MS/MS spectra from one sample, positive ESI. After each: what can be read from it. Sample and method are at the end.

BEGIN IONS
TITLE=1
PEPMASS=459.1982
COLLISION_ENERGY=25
159.117 100 C12H15+
363.144 99 C19H23O7+ loss of CH8N2O3
283.152 24
89.060 23 C4H9O2+
133.086 15 C6H13O3+
61.040 13
177.128 13 C12H17O+
177.113 10 C8H17O4+
299.127 9
283.188 9
283.096 8 C17H15O4+ loss of C3H16N2O6
281.118 8 C18H17O3+ loss of C2H14N2O7
199.112 7 C14H15O+
317.140 7
201.128 7 C14H17O+
345.134 6 C19H21O6+ loss of CH10N2O4
227.107 6 C15H15O2+
172.220 6
413.280 6
85.099 6
272.151 6
218.047 6
261.315 5
181.800 5
62.966 4
56.986 3
242.926 3
107.114 3
END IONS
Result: Ion formula probably C20H31N2O10+. This scan alone may not settle the call.

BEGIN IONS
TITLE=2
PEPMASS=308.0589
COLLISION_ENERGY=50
84.045 100 C4H6NO+
179.016 96 C9H7O2S+ loss of C5H7NO3
56.050 44 C3H6N+
130.050 30 C5H8NO3+ loss of C9H6O2S
88.039 29 C3H6NO2+
56.965 23
85.029 20 C4H5O2+
91.054 18 C7H7+
203.017 17 C11H7O2S+ loss of C3H7NO3
159.026 14 C10H7S+ loss of C4H7NO5
115.054 10 C9H7+ loss of C5H7NO5S
105.070 10 C8H9+
84.960 9
86.096 7
137.006 6 C7H5OS+ loss of C7H9NO4
155.016 6 C7H7O2S+ loss of C7H7NO3
67.054 6 C5H7+
107.086 6 C8H11+
81.070 6 C6H9+
119.086 5 C9H11+ loss of C5H3NO5S
117.070 5 C9H9+ loss of C5H5NO5S
95.049 5 C6H7O+
115.007 5
69.070 5 C5H9+
55.054 5 C4H7+
114.066 5
224.038 5 C10H10NO3S+ loss of C4H4O2
112.075 5 C6H10NO+ loss of C8H4O4S
END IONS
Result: Tentatively 2-acetamido-3-(2-oxochromen-4-yl)sulfanylpropanoic acid, CC(=O)NC(CSc1cc(=O)oc2ccccc12)C(=O)O or a related isomer (C14H13NO5S, [M+H]+).
Structure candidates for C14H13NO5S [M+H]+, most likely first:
2-acetamido-3-(2-oxochromen-4-yl)sulfanylpropanoic acid, CC(=O)NC(CSc1cc(=O)oc2ccccc12)C(=O)O: 37%
something else: 63%

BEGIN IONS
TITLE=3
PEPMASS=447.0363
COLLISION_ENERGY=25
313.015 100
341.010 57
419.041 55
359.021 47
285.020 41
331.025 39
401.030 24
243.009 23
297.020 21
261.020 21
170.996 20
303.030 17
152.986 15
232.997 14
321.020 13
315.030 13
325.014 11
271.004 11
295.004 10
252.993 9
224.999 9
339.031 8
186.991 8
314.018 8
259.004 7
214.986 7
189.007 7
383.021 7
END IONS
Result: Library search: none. Ranked ion formulas (unconfirmed): C18H16NaO10S+ (score 0.59, explains 100%). If right, neutral C18H16O10S, [M+Na]+. Assuming C18H16NaO10S+: assigned ions: 419.041 C17H16NaO9S+, 401.030 C17H14NaO8S+, 383.021 C17H12NaO7S+, 359.021 C15H12NaO7S+, 341.010 C15H10NaO6S+, 339.031 C16H12NaO5S+, 331.025 C14H12NaO6S+, 325.014 C15H10NaO5S+, 321.020 C16H10NaO4S+, 315.030 C14H12NaO5S+, 313.015 C14H10NaO5S+, 303.030 C13H12NaO5S+, 297.020 C14H10NaO4S+, 295.004 C14H8NaO4S+, 285.020 C13H10NaO4S+, 271.004 C12H8NaO4S+, 259.004 C11H8NaO4S+, 243.009 C11H8NaO3S+, 232.997 C4H9O9S+, 224.999 C11H6NaO2S+, 214.986 C4H7O8S+, 189.007 C3H9O7S+, 186.991 C3H7O7S+, 170.996 C3H7O6S+, 152.986 C3H5O5S+. Mass differences fit CO to 419.041, CH2O2 to 401.030, C6H8O6 to 271.004.

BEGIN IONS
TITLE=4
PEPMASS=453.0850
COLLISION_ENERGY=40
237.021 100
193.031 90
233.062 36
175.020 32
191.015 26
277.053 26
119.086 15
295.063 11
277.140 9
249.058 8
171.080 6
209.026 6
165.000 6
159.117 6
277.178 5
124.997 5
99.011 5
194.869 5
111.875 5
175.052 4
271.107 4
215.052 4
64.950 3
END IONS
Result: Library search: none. No confident formula. Mass differences fit C6H8O6 to 277.053. Low-mass fragments fit 159.117 C12H15+, 119.086 C9H11+.

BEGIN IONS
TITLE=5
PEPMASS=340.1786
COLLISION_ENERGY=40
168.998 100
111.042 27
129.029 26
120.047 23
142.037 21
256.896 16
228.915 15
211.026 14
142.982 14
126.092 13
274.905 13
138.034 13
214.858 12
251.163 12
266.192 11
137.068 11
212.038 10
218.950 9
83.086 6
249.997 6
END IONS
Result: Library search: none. No confident formula. Low-mass fragments fit 126.092 C7H12NO+, 83.086 C6H11+.

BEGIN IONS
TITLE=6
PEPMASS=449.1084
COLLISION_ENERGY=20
273.076 100 C15H13O5+ loss of C6H8O6
273.110 6
403.091 6
153.018 5 C7H5O4+
291.032 5
159.029 4 C6H7O5+
264.102 3
273.147 3
311.040 3
141.018 3
247.026 2
85.028 2
233.069 2
250.059 2
END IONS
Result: Ion formula probably C21H21O11+. This scan alone may not settle the call.

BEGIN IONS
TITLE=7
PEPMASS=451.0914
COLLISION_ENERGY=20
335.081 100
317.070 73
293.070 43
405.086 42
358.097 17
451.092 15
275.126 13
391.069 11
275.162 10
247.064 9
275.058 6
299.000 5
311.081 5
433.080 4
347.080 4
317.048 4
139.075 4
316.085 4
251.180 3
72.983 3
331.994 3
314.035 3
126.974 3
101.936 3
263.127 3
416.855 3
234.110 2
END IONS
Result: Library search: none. No confident formula. Mass differences fit CH2O2 to 405.086, C2H4O2 to 391.069.

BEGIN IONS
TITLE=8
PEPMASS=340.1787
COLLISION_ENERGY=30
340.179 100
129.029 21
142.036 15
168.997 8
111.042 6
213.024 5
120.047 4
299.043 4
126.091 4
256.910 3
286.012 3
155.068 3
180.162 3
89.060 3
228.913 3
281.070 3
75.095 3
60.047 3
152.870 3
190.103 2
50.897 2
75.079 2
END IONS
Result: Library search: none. No confident formula. Low-mass fragments fit 126.091 C7H12NO+, 89.060 C4H9O2+.

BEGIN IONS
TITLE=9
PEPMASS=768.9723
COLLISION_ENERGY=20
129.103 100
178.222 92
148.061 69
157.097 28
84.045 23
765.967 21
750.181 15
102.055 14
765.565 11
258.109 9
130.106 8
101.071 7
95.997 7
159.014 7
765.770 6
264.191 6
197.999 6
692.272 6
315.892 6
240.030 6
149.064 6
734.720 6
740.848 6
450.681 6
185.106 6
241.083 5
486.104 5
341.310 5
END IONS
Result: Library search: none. No confident formula. Low-mass fragments fit 157.097 C7H13N2O2+, 148.061 C5H10NO4+, 129.103 C6H13N2O+, 102.055 C4H8NO2+, 101.071 C4H9N2O+, 84.045 C4H6NO+.

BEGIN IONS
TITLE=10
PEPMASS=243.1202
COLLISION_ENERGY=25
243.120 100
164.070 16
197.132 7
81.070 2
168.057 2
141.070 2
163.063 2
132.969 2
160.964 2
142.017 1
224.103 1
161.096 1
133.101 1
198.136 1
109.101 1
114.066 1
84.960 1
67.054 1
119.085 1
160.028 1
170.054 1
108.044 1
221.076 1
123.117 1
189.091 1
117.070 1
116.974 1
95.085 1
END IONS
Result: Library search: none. No confident formula. Low-mass fragments fit 141.070 C11H9+, 119.085 C9H11+, 117.070 C9H9+, 114.066 C4H8N3O+, 81.070 C6H9+, 67.054 C5H7+.

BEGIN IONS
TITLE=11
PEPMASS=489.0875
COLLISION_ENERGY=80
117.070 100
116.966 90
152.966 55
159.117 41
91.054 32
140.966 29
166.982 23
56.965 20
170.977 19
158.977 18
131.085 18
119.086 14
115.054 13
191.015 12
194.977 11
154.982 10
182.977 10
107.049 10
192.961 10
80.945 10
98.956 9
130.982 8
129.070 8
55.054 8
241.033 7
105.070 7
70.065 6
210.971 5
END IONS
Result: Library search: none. No confident formula. Low-mass fragments fit 159.117 C12H15+, 131.085 C10H11+, 129.070 C10H9+, 119.086 C9H11+, 117.070 C9H9+, 115.054 C9H7+, 107.049 C7H7O+, 105.070 C8H9+, 91.054 C7H7+, 70.065 C4H8N+, 55.054 C4H7+.

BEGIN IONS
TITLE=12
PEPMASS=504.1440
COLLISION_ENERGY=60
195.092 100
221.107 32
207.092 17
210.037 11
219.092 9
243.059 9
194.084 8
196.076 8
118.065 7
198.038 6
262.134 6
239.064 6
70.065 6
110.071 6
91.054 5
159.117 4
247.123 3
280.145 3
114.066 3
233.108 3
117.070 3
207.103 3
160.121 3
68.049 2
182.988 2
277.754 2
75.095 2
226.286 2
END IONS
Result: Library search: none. Ranked ion formulas (unconfirmed): C23H26N3O8S+ (score 0.43, explains 100%). Low-mass fragments fit 118.065 C8H8N+, 110.071 C5H8N3+, 91.054 C7H7+, 70.065 C4H8N+.

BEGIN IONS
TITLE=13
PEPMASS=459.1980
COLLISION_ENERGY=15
205.123 100 C13H17O2+
61.040 33
159.117 19 C12H15+
283.166 14 C14H23N2O4+ loss of C6H8O6
147.081 12 C10H11O+
187.112 12 C13H15O+
363.144 8 C19H23O7+ loss of CH8N2O3
317.139 7 C18H21O5+ loss of C2H10N2O5
265.155 7 C14H21N2O3+ loss of C6H10O7
301.073 5
381.155 4 C19H25O8+ loss of CH6N2O2
299.128 2
141.018 2
345.134 2
133.086 2
END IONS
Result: Ion formula probably C20H31N2O10+. This scan alone may not settle the call.

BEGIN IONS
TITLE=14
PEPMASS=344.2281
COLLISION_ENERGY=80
56.965 100
143.073 34
85.028 28 C4H5O2+
91.054 24 C7H7+
117.070 24 C9H9+
115.054 16 C9H7+
81.070 15 C6H9+
84.960 11
79.054 11 C6H7+
95.049 11 C6H7O+
167.073 11
129.070 10 C10H9+
116.966 10
141.070 10 C11H9+
67.054 9 C5H7+
55.934 9
130.065 9
128.062 9
89.060 8 C4H9O2+
105.070 7 C8H9+
244.001 7
165.069 7
55.054 6 C4H7+
155.086 6 C12H11+ loss of C2H23NO8
119.085 6 C9H11+
130.932 6
263.958 6
99.045 6 C5H7O2+
END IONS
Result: Ion formula probably C14H34NO8+. This scan alone may not settle the call.

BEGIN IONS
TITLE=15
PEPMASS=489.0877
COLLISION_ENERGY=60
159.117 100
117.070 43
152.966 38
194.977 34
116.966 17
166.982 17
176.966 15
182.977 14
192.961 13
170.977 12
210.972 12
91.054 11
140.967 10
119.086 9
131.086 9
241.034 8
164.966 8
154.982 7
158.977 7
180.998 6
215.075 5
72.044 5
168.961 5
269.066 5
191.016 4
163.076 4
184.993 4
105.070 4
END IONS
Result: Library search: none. No confident formula. Low-mass fragments fit 159.117 C12H15+, 131.086 C10H11+, 119.086 C9H11+, 117.070 C9H9+, 91.054 C7H7+.

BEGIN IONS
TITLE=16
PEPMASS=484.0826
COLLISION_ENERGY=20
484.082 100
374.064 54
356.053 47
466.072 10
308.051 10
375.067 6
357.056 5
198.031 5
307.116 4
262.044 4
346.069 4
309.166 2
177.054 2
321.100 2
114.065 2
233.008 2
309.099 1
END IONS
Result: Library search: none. Ranked ion formulas (unconfirmed): C25H19NNaO6S+ (score 0.37, explains 86%). Mass differences fit H2O to 466.072, C6H8O6 to 308.051.

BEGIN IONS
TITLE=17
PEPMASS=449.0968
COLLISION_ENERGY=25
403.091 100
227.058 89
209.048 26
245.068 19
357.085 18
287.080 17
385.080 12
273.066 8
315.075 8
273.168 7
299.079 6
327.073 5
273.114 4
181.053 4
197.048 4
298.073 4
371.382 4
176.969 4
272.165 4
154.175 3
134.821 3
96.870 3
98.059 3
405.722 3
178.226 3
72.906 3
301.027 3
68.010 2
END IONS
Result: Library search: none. No confident formula. Mass differences fit CH2O2 to 403.091, CH2O2 + H2O to 385.080.

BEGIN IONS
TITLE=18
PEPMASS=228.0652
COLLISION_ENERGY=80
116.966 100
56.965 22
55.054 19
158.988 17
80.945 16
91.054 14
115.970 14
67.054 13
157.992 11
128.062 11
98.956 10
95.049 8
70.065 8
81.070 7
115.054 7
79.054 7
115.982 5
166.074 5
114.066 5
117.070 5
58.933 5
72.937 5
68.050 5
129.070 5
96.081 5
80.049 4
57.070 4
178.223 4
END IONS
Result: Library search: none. No confident formula. Low-mass fragments fit 117.070 C9H9+, 115.054 C9H7+, 114.066 C4H8N3O+, 95.049 C6H7O+, 91.054 C7H7+, 79.054 C6H7+, 70.065 C4H8N+, 55.054 C4H7+.

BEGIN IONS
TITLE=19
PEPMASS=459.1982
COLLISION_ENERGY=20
363.144 100 C19H23O7+ loss of CH8N2O3
159.117 30 C12H15+
283.151 23 C10H23N2O7+ loss of C10H8O3
89.060 22 C4H9O2+
133.086 18 C6H13O3+
381.155 16 C19H25O8+ loss of CH6N2O2
283.094 10
283.133 7 C18H19O3+ loss of C2H12N2O7
61.040 7
345.134 6 C19H21O6+ loss of CH10N2O4
177.112 6 C8H17O4+
178.220 6
283.189 6
413.150 5
327.125 5
411.032 5
253.124 4
292.281 4
214.986 4
65.042 3
END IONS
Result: Ion formula probably C20H31N2O10+. This scan alone may not settle the call.

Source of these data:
Source given for the study: Homo sapiens
Title: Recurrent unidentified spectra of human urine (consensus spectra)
